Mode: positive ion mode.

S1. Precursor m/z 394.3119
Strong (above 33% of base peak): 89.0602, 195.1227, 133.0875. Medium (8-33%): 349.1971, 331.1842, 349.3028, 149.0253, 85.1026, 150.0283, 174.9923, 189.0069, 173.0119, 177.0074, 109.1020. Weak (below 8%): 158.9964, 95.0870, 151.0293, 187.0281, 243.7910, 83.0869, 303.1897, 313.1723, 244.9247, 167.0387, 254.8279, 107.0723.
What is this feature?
Low-mass fragments fit 109.1020 C8H13+, 95.0870 C7H11+, 89.0602 C4H9O2+, 85.1026 C6H13+, 83.0869 C6H11+. Often a marker: 89.0602 (polyethylene glycol unit); isomers are possible. tR 7.6 min.

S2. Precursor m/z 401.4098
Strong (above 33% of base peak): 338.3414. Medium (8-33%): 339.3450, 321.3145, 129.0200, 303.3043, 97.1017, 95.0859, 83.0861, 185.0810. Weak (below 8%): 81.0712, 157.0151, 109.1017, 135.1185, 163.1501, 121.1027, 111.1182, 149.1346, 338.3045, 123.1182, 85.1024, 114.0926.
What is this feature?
Tentative composition C24H53N2O2+. Confidence 0.51. tR 7.6 min.
Peak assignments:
  81.0712 C6H9+
  83.0861 C6H11+
  85.1024 C6H13+
  95.0859 C7H11+
  97.1017 C7H13+
  109.1017 C8H13+
  111.1182 C8H15+
  114.0926 C6H12NO+
  121.1027 C9H13+
  123.1182 C9H15+
  135.1185 C10H15+
  163.1501 C12H19+
  303.3043 C17H39N2O2+ (C7H14 lost)
  338.3414 C22H44NO+ (C2H9NO lost)

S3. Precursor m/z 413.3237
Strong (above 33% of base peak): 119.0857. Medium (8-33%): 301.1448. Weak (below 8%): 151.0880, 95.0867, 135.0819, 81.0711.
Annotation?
Low-mass fragments fit 95.0867 C7H11+. tR 7.9 min.

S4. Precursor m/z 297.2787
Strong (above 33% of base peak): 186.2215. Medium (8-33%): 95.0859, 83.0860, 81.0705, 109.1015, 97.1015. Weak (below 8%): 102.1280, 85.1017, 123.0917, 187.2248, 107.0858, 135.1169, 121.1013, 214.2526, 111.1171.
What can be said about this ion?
Composition C19H37O2+; not identified further. This scan alone may not settle the call. Much of the strong signal is not assigned to this ion. tR 8.0 min.

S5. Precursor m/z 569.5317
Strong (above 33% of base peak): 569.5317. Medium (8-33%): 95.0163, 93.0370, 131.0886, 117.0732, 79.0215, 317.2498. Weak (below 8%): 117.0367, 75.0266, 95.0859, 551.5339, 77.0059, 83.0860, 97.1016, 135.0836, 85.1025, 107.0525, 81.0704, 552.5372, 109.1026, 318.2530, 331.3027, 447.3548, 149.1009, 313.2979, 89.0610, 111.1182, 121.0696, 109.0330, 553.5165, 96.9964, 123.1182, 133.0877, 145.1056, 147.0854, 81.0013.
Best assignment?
Low-mass fragments fit 123.1182 C9H15+, 111.1182 C8H15+, 109.1026 C8H13+, 97.1016 C7H13+, 95.0859 C7H11+, 89.0610 C4H9O2+, 85.1025 C6H13+, 83.0860 C6H11+, 81.0704 C6H9+. tR 8.2 min.

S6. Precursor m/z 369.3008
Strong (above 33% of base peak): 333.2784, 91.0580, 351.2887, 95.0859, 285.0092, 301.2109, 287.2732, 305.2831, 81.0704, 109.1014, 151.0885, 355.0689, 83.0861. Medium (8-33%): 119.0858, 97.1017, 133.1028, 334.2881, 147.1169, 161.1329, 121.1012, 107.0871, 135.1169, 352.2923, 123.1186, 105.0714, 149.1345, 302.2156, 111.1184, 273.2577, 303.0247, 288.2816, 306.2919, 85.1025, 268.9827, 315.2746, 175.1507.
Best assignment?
C22H41O4+; most likely C22H40O4 as [M+H]+. No structure assigned. Confidence 0.85. tR 8.3 min.
Peak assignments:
  81.0704 C6H9+
  83.0861 C6H11+
  85.1025 C6H13+
  95.0859 C7H11+
  97.1017 C7H13+
  105.0714 C8H9+
  107.0871 C8H11+
  109.1014 C8H13+
  111.1184 C8H15+
  119.0858 C9H11+
  121.1012 C9H13+
  123.1186 C9H15+
  133.1028 C10H13+
  135.1169 C10H15+
  147.1169 C11H15+
  149.1345 C11H17+
  161.1329 C12H17+
  273.2577 C20H33+ (C2H8O4 lost)
  287.2732 C21H35+ (CH6O4 lost)
  305.2831 C21H37O+ (CH2O2 + H2O lost)
  333.2784 C22H37O2+ (2 H2O lost)
  351.2887 C22H39O3+ (H2O lost)

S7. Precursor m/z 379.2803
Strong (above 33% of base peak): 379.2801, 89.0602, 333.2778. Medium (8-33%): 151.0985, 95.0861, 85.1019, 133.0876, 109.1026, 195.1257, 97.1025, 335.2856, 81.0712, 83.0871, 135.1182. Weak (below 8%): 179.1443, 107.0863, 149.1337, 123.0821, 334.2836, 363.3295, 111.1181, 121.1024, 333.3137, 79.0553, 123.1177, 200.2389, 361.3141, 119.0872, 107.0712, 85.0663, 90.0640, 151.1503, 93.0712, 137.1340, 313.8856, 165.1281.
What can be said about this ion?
Neutral losses: CH2O2 to 333.2778. Formula candidates: C18H39N2O6+ 0.76. The first would be C18H38N2O6 as [M+H]+. Under C18H39N2O6+: peaks explained: 333.2778 C17H37N2O4+, 200.2389 C13H30N+, 179.1443 C12H19O+, 165.1281 C11H17O+, 151.0985 C6H15O4+, 149.1337 C11H17+, 137.1340 C10H17+, 135.1182 C10H15+, 133.0876 C6H13O3+, 123.1177 C9H15+, 123.0821 C8H11O+, 121.1024 C9H13+, 119.0872 C9H11+, 111.1181 C8H15+, 109.1026 C8H13+, 107.0863 C8H11+, 107.0712 C4H11O3+, 97.1025 C7H13+, 95.0861 C7H11+, 93.0712 C7H9+, 89.0602 C4H9O2+, 85.1019 C6H13+, 85.0663 C5H9O+, 83.0871 C6H11+, 81.0712 C6H9+, 79.0553 C6H7+. tR 8.3 min.

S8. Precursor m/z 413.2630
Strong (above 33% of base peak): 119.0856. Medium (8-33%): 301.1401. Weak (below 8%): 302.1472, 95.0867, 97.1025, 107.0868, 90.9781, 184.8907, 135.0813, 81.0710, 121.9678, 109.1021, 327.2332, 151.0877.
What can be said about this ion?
C24H38NaO4+; most likely C24H38O4 as [M+Na]+. No structure assigned. Likely class: Benzene and substituted derivatives. Confidence 0.84. tR 8.5 min.
Structure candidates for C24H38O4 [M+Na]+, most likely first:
  30% Bis(2-ethylhexyl) terephthalate, CCCCC(CC)COC(=O)c1ccc(C(=O)OCC(CC)CCCC)cc1
  14% dioctyl benzene-1,4-dicarboxylate, CCCCCCCCOC(=O)c1ccc(C(=O)OCCCCCCCC)cc1
  4% bis(2-ethylhexyl) benzene-1,3-dicarboxylate, CCCCC(CC)COC(=O)c1cccc(C(=O)OCC(CC)CCCC)c1
  52% none of these
Peak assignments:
  81.0710 C6H9+
  90.9781 C3NaO2+
  95.0867 C7H11+
  97.1025 C7H13+
  107.0868 C8H11+
  109.1021 C8H13+
  119.0856 C9H11+
  135.0813 C9H11O+
  301.1401 C16H22NaO4+

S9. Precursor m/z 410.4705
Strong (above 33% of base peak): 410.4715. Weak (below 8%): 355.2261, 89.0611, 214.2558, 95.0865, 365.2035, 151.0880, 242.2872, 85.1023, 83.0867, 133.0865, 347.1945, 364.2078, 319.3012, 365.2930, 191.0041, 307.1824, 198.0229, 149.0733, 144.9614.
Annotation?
Low-mass fragments fit 95.0865 C7H11+, 89.0611 C4H9O2+, 85.1023 C6H13+, 83.0867 C6H11+. Often a marker: 89.0611 (polyethylene glycol unit); isomers are possible. tR 8.7 min.

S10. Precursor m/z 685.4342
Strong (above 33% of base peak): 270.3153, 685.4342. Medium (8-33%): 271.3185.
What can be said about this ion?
Composition C42H63NaO4P+; not identified further. This ion alone may not settle the call. Much of the strong signal is not assigned to this ion. tR 8.9 min.

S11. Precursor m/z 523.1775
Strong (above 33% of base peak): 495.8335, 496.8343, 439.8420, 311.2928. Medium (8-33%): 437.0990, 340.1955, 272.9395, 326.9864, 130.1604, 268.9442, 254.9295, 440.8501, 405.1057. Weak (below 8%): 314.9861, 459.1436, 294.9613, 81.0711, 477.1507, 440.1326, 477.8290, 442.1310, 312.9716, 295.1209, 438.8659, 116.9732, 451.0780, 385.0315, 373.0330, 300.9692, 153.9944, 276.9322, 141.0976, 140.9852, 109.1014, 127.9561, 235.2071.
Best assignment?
Low-mass fragments fit 130.1604 C8H20N+, 81.0711 C6H9+. tR 8.9 min.

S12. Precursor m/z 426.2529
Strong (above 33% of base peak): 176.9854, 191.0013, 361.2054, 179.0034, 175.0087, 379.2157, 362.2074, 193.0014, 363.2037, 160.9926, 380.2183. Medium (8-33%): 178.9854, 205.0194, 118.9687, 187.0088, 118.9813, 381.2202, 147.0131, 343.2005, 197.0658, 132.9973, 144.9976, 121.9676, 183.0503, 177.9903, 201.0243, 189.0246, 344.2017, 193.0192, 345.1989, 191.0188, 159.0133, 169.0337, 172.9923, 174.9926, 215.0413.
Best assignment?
Reads as calcium adduct ion (CaC17H39N4O4Na+). Confidence 0.57. tR 9.0 min.

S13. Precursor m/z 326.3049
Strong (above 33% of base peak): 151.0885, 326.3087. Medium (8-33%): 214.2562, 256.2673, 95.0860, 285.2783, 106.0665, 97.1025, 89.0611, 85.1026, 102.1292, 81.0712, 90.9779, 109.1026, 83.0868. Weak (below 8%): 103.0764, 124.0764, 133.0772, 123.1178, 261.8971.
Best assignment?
C20H40NO2+; most likely C20H39NO2 as [M+H]+. No structure assigned. tR 9.0 min.

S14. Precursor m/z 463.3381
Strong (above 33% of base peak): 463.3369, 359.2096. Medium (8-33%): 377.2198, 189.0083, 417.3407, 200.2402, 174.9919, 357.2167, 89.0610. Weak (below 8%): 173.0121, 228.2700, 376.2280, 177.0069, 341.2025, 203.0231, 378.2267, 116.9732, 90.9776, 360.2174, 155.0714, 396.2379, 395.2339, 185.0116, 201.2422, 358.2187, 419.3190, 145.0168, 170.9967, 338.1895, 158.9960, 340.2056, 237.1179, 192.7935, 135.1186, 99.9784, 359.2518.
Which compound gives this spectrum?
Low-mass fragments fit 135.1186 C10H15+, 89.0610 C4H9O2+. Often a marker: 89.0610 (polyethylene glycol unit); isomers are possible. tR 9.1 min.

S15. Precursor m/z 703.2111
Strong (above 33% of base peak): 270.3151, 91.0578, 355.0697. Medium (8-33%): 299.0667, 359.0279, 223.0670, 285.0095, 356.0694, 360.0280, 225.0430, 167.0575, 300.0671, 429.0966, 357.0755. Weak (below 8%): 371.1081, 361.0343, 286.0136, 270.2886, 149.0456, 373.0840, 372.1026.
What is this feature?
Likely siloxane background ion. Confidence 0.95. tR 9.4 min.

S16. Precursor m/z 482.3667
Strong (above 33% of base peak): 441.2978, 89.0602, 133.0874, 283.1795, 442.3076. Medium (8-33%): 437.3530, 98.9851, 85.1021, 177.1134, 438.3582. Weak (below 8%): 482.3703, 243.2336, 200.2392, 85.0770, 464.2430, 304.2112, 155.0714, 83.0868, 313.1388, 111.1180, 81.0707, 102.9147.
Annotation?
Tentative composition C24H52NO8+. This scan alone may not settle the call. Much of the strong signal is not assigned to this ion. tR 9.4 min.

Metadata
Organism: Homo sapiens
MS platform: Q Exactive
Study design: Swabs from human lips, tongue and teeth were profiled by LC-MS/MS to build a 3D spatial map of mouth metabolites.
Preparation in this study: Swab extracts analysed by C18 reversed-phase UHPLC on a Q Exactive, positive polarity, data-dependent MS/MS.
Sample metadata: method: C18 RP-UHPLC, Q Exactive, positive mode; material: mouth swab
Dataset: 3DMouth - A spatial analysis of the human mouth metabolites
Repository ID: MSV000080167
